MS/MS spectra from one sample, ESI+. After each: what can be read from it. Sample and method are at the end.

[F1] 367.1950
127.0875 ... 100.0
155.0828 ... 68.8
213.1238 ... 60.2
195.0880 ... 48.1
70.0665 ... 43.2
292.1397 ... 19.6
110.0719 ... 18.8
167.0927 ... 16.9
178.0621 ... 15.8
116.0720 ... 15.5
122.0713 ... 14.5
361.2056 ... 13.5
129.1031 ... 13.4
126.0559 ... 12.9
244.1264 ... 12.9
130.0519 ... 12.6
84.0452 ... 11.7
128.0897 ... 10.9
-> [M+H]+ of C17H26N4O5; probably NCC(=O)N1CCCC1C(=O)N1CCCC1C(=O)N1CCCC1C(=O)O or a near isomer. tR 0.9 min.
Chance of each structure for C17H26N4O5 [M+H]+: 76% NCC(=O)N1CCCC1C(=O)N1CCCC1C(=O)N1CCCC1C(=O)O; 24% something else
Peaks: m/z 70.0665 C4H8N+; m/z 84.0452 C4H6NO+; m/z 110.0719 C5H8N3+; m/z 116.0720 C5H10NO2+; m/z 122.0713 C6H8N3+; m/z 126.0559 C6H8NO2+; m/z 127.0875 C6H11N2O+; m/z 129.1031 C6H13N2O+; m/z 130.0519 C5H8NO3+; m/z 178.0621 C8H8N3O2+; m/z 195.0880 C8H11N4O2+; m/z 213.1238 C10H17N2O3+

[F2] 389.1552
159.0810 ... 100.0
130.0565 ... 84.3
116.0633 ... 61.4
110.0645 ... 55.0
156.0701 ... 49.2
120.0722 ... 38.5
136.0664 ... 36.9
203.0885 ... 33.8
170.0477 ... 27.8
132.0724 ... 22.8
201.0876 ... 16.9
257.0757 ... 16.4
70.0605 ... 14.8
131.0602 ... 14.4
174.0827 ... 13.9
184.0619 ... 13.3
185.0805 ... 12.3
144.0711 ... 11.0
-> Tentative formulas, best first: C20H25N2O4S+ 0.28. tR 3.0 min.

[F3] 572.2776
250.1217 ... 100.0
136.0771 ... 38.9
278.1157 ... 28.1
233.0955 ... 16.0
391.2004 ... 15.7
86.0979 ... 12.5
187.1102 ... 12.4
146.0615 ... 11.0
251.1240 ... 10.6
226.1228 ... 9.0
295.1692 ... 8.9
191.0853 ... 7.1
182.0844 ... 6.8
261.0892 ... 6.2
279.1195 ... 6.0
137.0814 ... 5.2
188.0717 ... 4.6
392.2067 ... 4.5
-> Fragments with one fitting formula: 136.0771 C8H10NO+, 86.0979 C5H12N+. tR 3.3 min.

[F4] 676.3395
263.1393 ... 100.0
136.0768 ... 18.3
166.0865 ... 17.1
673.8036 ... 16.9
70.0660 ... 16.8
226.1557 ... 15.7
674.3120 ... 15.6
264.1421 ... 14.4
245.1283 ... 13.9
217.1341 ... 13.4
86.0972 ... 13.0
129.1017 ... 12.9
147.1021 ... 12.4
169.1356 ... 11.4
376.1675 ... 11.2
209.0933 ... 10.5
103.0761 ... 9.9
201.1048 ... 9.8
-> Fragments with one fitting formula: 169.1356 C9H17N2O+, 86.0972 C5H12N+, 70.0660 C4H8N+. tR 4.1 min.

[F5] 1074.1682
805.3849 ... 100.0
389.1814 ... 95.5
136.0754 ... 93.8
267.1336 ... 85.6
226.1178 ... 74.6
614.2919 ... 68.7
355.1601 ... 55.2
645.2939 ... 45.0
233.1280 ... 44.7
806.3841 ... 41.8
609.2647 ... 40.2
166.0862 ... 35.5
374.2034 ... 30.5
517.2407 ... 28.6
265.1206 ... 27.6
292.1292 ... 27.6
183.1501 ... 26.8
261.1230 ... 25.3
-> No annotation. tR 4.2 min.

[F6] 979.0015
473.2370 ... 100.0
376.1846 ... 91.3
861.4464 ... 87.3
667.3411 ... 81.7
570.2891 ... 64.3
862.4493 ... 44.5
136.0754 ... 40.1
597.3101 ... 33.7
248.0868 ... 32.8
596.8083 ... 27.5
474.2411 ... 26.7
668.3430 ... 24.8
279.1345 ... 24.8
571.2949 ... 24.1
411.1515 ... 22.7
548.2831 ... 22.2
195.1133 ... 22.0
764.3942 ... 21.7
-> No annotation. tR 4.2 min.

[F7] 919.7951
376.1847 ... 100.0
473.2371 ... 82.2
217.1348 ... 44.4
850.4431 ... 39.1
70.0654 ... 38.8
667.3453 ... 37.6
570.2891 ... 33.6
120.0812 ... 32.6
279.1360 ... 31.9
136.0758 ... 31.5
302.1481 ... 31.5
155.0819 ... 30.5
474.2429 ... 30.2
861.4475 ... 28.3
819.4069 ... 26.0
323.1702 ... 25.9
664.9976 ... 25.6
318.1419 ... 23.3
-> Fragments with one fitting formula: 120.0812 C8H10N+, 70.0654 C4H8N+. tR 4.5 min.

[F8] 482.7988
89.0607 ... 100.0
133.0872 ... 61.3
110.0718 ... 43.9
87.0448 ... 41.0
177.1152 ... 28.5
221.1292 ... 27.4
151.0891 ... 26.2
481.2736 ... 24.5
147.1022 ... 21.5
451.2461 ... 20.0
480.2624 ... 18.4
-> Fragments with one fitting formula: 89.0607 C4H9O2+, 87.0448 C4H7O2+. tR 4.7 min.

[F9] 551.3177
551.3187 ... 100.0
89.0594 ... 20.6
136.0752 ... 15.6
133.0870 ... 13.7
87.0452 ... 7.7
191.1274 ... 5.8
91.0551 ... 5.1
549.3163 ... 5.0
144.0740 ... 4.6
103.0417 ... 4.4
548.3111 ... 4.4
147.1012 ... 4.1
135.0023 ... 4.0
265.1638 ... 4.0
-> Fragments with one fitting formula: 91.0551 C7H7+, 89.0594 C4H9O2+, 87.0452 C4H7O2+. tR 4.8 min.

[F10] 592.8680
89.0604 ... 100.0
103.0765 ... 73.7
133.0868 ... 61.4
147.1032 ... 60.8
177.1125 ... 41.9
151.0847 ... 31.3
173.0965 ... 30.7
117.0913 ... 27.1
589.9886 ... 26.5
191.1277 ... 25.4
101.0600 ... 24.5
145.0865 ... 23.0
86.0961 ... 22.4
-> Fragments with one fitting formula: 103.0765 C5H11O2+, 89.0604 C4H9O2+, 86.0961 C5H12N+. tR 5.0 min.

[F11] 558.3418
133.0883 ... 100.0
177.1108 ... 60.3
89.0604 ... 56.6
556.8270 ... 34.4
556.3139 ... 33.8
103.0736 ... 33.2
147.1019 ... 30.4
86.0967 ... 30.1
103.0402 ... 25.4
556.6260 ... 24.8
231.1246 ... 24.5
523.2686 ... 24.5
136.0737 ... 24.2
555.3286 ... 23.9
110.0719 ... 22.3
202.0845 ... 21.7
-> Fragments with one fitting formula: 103.0402 C4H7O3+, 89.0604 C4H9O2+, 86.0967 C5H12N+. tR 5.0 min.

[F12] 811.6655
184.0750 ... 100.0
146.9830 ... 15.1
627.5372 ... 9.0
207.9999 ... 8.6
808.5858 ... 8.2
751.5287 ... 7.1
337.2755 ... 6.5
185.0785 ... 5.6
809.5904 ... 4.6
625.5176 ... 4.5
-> Tentative composition C45H93N2NaO6P+. Another ion of the same compound would help confirm this. tR 9.5 min.
Peaks: m/z 146.9830 C2H5NaO4P+; m/z 207.9999 C3H8NNaO6P+

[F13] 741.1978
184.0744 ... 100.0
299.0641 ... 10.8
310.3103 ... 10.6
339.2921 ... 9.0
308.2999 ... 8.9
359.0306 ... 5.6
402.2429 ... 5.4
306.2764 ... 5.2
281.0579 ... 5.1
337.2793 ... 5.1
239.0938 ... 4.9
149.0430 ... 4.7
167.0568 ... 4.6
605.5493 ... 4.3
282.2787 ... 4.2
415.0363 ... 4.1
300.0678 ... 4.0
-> Likely siloxane background ion. This scan alone may not settle the call. tR 9.9 min.

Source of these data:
Organism or sample type: Homo sapiens
Mass spectrometer: maXis
Study design: Saliva from ten healthy volunteers was collected at nine time points over a day, with some time points taken before and after tooth brushing. The study profiles saliva metabolite variation over time and with brushing.
Material: saliva
Extract: methanol
Time: time point 3
Project: SEED - Saliva Metabolomics
Accession: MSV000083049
